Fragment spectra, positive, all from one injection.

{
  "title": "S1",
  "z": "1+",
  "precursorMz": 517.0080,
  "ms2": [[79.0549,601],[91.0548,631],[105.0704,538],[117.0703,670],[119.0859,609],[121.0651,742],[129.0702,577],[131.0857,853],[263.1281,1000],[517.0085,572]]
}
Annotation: Low-mass fragments fit 131.0857 C10H11+, 129.0702 C10H9+, 121.0651 C8H9O+, 119.0859 C9H11+, 117.0703 C9H9+, 105.0704 C8H9+, 91.0548 C7H7+, 79.0549 C6H7+. Often a marker: 91.0548 (benzyl or tropylium); isomers are possible. Retention time: 5.5 min.

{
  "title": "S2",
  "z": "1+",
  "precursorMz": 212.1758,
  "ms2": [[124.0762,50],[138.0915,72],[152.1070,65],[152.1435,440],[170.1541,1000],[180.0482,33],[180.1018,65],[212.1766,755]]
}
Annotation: C11H22N3O+; most likely C11H21N3O as [M+H]+. No structure assigned. (p = 0.79). Retention time: 5.5 min.
Peak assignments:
  212.1766: C11H22N3O+ (precursor)
  170.1541: C10H20NO+ (loss of CH2N2)
  152.1435: C10H18N+ (loss of CH4N2O)
  152.1070: C9H14NO+ (loss of C2H8N2)
  138.0915: C8H12NO+ (loss of C3H10N2)
  124.0762: C7H10NO+ (loss of C4H12N2)

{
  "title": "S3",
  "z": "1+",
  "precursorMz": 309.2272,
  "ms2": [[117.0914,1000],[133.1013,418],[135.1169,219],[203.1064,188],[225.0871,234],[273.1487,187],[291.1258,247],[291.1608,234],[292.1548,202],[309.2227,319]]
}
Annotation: C15H33O6+; most likely C15H32O6 as [M+H]+. No structure assigned. A better scan would help confirm this. (p = 0.92). Retention time: 5.5 min.
Peak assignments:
  135.1169: C10H15+ (loss of C5H18O6)
  117.0914: C6H13O2+ (loss of C9H20O4)
Ranked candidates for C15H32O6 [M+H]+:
  1-[2,2-bis(2-hydroxypropoxymethyl)butoxy]propan-2-ol, CCC(COCC(C)O)(COCC(C)O)COCC(C)O (7%)
  3-[2,2-bis(3-hydroxypropoxymethyl)butoxy]propan-1-ol, CCC(COCCCO)(COCCCO)COCCCO (6%)
  none of these (87%)

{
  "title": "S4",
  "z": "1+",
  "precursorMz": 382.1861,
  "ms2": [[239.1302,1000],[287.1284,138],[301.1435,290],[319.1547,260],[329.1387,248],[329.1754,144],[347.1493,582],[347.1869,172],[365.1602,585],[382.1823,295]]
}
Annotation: C19H28NO7+; most likely C19H24O7 as [M+NH4]+. No structure assigned. (p = 0.94). Retention time: 5.6 min.
Peak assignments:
  365.1602: C19H25O7+ (loss of NH3)
  347.1493: C19H23O6+ (loss of H2O + NH3)
  329.1387: C19H21O5+ (loss of 2 H2O + NH3)
  319.1547: C18H23O5+ (loss of CH5NO2)
  301.1435: C18H21O4+ (loss of CH7NO3)
  287.1284: C17H19O4+ (loss of C2H9NO3)

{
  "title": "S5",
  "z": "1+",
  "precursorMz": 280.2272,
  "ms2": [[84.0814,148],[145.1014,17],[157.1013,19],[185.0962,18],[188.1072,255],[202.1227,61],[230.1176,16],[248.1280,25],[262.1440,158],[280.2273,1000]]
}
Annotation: Low-mass fragments fit 84.0814 C5H10N+. Often a marker: 84.0814 (lysine or pipecolate immonium); isomers are possible. Retention time: 5.6 min.

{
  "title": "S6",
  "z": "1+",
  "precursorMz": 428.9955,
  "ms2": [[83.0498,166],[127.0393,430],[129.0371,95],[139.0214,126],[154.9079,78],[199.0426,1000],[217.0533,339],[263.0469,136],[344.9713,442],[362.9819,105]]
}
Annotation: Low-mass fragments fit 127.0393 C6H7O3+, 83.0498 C5H7O+. Retention time: 5.6 min.

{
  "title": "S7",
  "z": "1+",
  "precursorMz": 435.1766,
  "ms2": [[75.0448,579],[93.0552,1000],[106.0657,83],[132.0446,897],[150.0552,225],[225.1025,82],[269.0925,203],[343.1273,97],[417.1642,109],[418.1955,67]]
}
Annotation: C21H27N2O8+; most likely C21H26N2O8 as [M+H]+. No structure assigned. Class: Benzene and substituted derivatives. (p = 0.84). Retention time: 5.6 min.
Peak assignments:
  269.0925: C15H13N2O3+ (loss of C6H14O5)
  225.1025: C14H13N2O+
  150.0552: C8H8NO2+
  132.0446: C8H6NO+
  106.0657: C7H8N+
  93.0552: C3H9O3+
  75.0448: C3H7O2+
Ranked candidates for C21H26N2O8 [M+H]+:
  O=C(Nc1ccc(Cc2ccc(NC(=O)OCC(O)CO)cc2)cc1)OCC(O)CO (in silico) (20%)
  O=C(Nc1ccc(Cc2ccc(NC(=O)OC(CO)CO)cc2)cc1)OC(CO)CO (3%)
  none of these (77%)

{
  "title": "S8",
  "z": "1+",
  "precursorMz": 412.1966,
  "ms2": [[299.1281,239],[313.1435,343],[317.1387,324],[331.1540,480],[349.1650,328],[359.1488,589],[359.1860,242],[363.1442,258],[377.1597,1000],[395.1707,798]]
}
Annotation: C20H30NO8+; most likely C20H26O8 as [M+NH4]+. No structure assigned. (p = 0.95). Retention time: 5.7 min.
Peak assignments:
  395.1707: C20H27O8+ (loss of NH3)
  363.1442: C19H23O7+ (loss of CH7NO)
  349.1650: C19H25O6+ (loss of CH5NO2)
  317.1387: C18H21O5+ (loss of C2H9NO3)
  299.1281: C18H19O4+ (loss of C2H11NO4)

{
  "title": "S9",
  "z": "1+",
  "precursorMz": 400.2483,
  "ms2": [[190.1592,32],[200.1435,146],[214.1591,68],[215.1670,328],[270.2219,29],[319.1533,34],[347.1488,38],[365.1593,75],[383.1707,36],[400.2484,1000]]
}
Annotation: Tentative composition C24H34NO4+. (p = 0.90). Retention time: 5.7 min.
Peak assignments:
  400.2484: C24H34NO4+ (precursor)
  270.2219: C19H28N+ (loss of C5H6O4)
  215.1670: C15H21N+•
  214.1591: C15H20N+ (loss of C9H14O4)
  200.1435: C14H18N+
  190.1592: C13H20N+

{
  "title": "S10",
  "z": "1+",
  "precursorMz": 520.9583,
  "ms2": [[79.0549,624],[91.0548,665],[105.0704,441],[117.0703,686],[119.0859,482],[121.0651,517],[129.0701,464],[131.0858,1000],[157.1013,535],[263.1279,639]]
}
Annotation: Low-mass fragments fit 157.1013 C12H13+, 131.0858 C10H11+, 129.0701 C10H9+, 121.0651 C8H9O+, 119.0859 C9H11+, 117.0703 C9H9+, 105.0704 C8H9+, 91.0548 C7H7+, 79.0549 C6H7+. Often a marker: 91.0548 (benzyl or tropylium); isomers are possible. Retention time: 5.8 min.

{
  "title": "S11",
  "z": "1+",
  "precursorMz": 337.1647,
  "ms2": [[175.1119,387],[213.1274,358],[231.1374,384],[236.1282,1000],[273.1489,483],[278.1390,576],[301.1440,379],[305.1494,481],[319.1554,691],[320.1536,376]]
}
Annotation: Losses from the precursor: H2O to 319.1554, 2 H2O to 301.1440, CH2O2 + H2O to 273.1489, C6H10O5 to 175.1119. Retention time: 5.8 min.

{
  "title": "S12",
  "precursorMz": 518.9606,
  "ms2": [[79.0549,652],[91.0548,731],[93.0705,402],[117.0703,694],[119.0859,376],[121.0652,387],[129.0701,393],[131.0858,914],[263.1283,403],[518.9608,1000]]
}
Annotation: Low-mass fragments fit 131.0858 C10H11+, 129.0701 C10H9+, 121.0652 C8H9O+, 119.0859 C9H11+, 117.0703 C9H9+, 93.0705 C7H9+, 91.0548 C7H7+, 79.0549 C6H7+. Often a marker: 91.0548 (benzyl or tropylium); isomers are possible. Retention time: 5.8 min.

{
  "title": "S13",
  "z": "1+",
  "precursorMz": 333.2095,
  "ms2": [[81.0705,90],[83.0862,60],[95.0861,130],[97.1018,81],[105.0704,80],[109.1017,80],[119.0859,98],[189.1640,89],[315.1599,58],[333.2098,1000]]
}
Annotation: Ranked ion formulas (unconfirmed): C17H33O4S+ (score 0.84, explains 83%). Top candidate: [M+H]+ of C17H32O4S. If C17H33O4S+: peaks explained: 189.1640 C14H21+, 119.0859 C9H11+, 109.1017 C8H13+, 105.0704 C8H9+, 97.1018 C7H13+, 95.0861 C7H11+, 83.0862 C6H11+, 81.0705 C6H9+. Retention time: 5.8 min.

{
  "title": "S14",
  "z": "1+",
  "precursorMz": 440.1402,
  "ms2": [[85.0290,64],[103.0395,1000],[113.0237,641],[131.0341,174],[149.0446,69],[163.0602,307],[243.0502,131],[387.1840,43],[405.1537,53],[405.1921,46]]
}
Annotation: C16H26NO13+; most likely C16H22O13 as [M+NH4]+. No structure assigned. (p = 0.90). Retention time: 5.8 min.
Peak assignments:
  243.0502: C10H11O7+ (loss of C6H15NO6)
  163.0602: C6H11O5+
  149.0446: C5H9O5+
  131.0341: C5H7O4+
  113.0237: C5H5O3+
  103.0395: C4H7O3+
  85.0290: C4H5O2+

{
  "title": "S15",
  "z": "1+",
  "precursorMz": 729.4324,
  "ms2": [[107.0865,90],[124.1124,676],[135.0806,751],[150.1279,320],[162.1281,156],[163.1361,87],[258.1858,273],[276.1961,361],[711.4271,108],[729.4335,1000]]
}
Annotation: Tentative composition C40H61N2O10+. (p = 0.56). Retention time: 5.9 min.
Peak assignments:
  729.4335: C40H61N2O10+ (precursor)
  276.1961: C17H26NO2+
  258.1858: C17H24NO+
  163.1361: C11H17N+•
  162.1281: C11H16N+
  150.1279: C10H16N+
  135.0806: C9H11O+
  124.1124: C8H14N+
  107.0865: C8H11+

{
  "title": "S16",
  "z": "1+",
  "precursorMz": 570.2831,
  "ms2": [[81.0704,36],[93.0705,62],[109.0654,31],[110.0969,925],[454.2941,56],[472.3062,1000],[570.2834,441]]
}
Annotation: Ranked ion formulas (unconfirmed): C28H45NO9P+ (score 0.60, explains 97%). Top candidate: [M+H]+ of C28H44NO9P. If C28H45NO9P+: main product ions: 472.3062 C28H42NO5+, 110.0969 C7H12N+, 93.0705 C7H9+. Retention time: 6.0 min.

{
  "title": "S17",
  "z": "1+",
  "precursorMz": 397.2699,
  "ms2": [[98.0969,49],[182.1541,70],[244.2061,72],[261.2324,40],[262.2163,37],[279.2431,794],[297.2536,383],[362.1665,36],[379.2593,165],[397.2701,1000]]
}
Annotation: C21H37N2O5+; most likely C21H36N2O5 as [M+H]+. No structure assigned. (p = 0.85). Retention time: 6.1 min.
Peak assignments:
  397.2701: C21H37N2O5+ (precursor)
  279.2431: C17H31N2O+ (loss of C4H6O4)
  244.2061: C17H26N+ (loss of C4H11NO5)
  182.1541: C11H20NO+
  98.0969: C6H12N+

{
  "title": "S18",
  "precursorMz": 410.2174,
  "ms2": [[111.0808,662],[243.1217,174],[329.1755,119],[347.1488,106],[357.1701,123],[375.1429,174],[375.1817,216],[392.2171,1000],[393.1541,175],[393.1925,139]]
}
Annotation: C21H32NO7+; most likely C21H28O7 as [M+NH4]+. No structure assigned. Retention time: 6.1 min.

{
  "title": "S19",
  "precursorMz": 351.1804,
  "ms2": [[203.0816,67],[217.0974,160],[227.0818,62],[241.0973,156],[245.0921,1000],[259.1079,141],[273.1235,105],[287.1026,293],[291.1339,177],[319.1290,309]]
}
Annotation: Tentative composition C19H27O6+. A better scan would help confirm this. Much of the strong signal is not assigned to this ion. Retention time: 6.1 min.

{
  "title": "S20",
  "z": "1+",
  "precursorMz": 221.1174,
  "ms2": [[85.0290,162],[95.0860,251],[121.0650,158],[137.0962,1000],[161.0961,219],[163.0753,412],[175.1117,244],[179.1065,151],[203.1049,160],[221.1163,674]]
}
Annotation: Losses from the precursor: C2H2O to 179.1065, CH2O2 to 175.1117, C2H4O2 to 161.0961. Low-mass fragments fit 137.0962 C9H13O+, 121.0650 C8H9O+, 95.0860 C7H11+, 85.0290 C4H5O2+. Retention time: 6.1 min.

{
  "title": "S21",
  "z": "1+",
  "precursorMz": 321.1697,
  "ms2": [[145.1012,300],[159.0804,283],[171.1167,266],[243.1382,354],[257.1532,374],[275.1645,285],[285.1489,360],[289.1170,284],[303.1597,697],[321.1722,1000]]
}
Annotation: C18H25O5+; most likely C18H24O5 as [M+H]+. No structure assigned. (p = 0.87). Retention time: 6.1 min.
Peak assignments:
  321.1722: C18H25O5+ (precursor)
  303.1597: C18H23O4+ (loss of H2O)
  285.1489: C18H21O3+ (loss of 2 H2O)
  275.1645: C17H23O3+ (loss of CH2O2)
  243.1382: C16H19O2+ (loss of C2H6O3)
  171.1167: C13H15+ (loss of C5H10O5)
  159.0804: C11H11O+ (loss of C7H14O4)

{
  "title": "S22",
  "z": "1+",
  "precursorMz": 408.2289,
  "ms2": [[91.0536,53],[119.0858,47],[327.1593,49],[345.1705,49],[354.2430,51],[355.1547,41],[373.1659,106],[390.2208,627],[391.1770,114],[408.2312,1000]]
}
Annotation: Low-mass fragments fit 119.0858 C9H11+. Retention time: 6.1 min.

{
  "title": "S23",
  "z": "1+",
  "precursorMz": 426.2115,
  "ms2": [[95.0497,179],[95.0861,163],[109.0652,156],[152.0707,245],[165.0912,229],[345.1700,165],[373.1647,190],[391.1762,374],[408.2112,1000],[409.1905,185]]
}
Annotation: Composition C21H32NO8+; not identified further. (p = 0.97). Retention time: 6.2 min.
Peak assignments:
  391.1762: C21H27O7+ (loss of H2O + NH3)
  345.1700: C20H25O5+ (loss of CH7NO3)
  165.0912: C10H13O2+
  152.0707: C8H10NO2+
  109.0652: C7H9O+
  95.0861: C7H11+
  95.0497: C6H7O+

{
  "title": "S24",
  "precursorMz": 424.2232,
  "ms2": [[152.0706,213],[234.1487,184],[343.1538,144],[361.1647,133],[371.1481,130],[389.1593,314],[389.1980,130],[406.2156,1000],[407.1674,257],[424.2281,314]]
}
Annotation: Unassigned. Retention time: 6.2 min.

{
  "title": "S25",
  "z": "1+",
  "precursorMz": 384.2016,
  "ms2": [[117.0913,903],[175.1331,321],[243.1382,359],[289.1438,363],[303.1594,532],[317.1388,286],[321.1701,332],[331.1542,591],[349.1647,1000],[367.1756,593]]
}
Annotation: C19H30NO7+; most likely C19H26O7 as [M+NH4]+. No structure assigned. (p = 0.95). Retention time: 6.2 min.
Peak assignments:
  367.1756: C19H27O7+ (loss of NH3)
  321.1701: C18H25O5+ (loss of CH5NO2)
  317.1388: C18H21O5+ (loss of CH9NO2)
  303.1594: C18H23O4+ (loss of CH7NO3)
  289.1438: C17H21O4+ (loss of C2H9NO3)
  243.1382: C16H19O2+ (loss of C3H11NO5)
  175.1331: C9H19O3+
  117.0913: C6H13O2+

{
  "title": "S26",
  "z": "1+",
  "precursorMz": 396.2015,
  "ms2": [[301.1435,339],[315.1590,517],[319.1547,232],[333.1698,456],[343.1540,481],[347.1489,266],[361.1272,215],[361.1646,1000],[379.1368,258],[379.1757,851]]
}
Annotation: C20H30NO7+; most likely C20H26O7 as [M+NH4]+. No structure assigned. (p = 0.97). Retention time: 6.2 min.
Peak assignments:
  379.1757: C20H27O7+ (loss of NH3)
  319.1547: C18H23O5+ (loss of C2H7NO2)

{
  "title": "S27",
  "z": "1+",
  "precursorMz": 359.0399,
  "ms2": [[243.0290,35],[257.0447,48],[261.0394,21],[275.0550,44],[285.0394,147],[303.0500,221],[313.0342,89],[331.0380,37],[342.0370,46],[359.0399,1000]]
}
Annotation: C17H11O9+; most likely C17H10O9 as [M+H]+. No structure assigned. Retention time: 6.3 min.

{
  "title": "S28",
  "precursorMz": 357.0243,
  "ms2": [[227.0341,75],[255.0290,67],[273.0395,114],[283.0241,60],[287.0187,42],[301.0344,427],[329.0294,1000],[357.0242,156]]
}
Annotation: C17H9O9+; most likely C17H8O9 as [M+H]+. No structure assigned. Retention time: 6.3 min.

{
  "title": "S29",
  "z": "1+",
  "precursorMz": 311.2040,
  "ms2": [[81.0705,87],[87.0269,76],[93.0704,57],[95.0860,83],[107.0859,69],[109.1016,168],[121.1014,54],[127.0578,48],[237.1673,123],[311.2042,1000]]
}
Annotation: Low-mass fragments fit 109.1016 C8H13+, 107.0859 C8H11+, 95.0860 C7H11+, 93.0704 C7H9+, 81.0705 C6H9+. Retention time: 6.3 min.

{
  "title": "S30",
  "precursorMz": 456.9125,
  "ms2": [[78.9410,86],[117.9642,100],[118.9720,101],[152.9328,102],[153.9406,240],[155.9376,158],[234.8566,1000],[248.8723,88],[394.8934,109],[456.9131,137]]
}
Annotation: Reads as inorganic or metal-containing ion. (p = 0.80). Retention time: 6.3 min.

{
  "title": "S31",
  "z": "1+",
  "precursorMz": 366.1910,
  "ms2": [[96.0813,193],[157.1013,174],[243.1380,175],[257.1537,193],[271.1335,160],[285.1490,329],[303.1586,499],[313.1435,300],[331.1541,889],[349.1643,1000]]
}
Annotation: C19H28NO6+; most likely C19H24O6 as [M+NH4]+. No structure assigned. Retention time: 6.4 min.

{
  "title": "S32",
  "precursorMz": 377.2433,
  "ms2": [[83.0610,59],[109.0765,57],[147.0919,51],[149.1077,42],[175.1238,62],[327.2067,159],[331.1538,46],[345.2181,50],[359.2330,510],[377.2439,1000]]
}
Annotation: Composition C21H33N2O4+; not identified further. A better scan would help confirm this. Retention time: 6.4 min.

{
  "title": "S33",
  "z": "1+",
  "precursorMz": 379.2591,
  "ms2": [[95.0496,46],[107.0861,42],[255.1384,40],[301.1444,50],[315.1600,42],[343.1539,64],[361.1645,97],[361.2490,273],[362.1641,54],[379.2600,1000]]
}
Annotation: Tentative composition C21H35N2O4+. (p = 0.59). Retention time: 6.4 min.
Peak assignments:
  379.2600: C21H35N2O4+ (precursor)
  361.2490: C21H33N2O3+ (loss of H2O)
  107.0861: C8H11+
  95.0496: C6H7O+

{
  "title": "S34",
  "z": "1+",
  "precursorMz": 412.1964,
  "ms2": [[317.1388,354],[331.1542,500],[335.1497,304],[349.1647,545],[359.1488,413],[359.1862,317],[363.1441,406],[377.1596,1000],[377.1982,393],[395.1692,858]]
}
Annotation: C20H30NO8+; most likely C20H26O8 as [M+NH4]+. No structure assigned. Retention time: 6.4 min.

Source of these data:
Source given for the study: environmental samples
Mass spectrometer: Q Exactive
Extract: solid-phase extraction, PPL cartridge
Setting: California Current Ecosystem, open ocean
Material: seawater dissolved organic matter
Project: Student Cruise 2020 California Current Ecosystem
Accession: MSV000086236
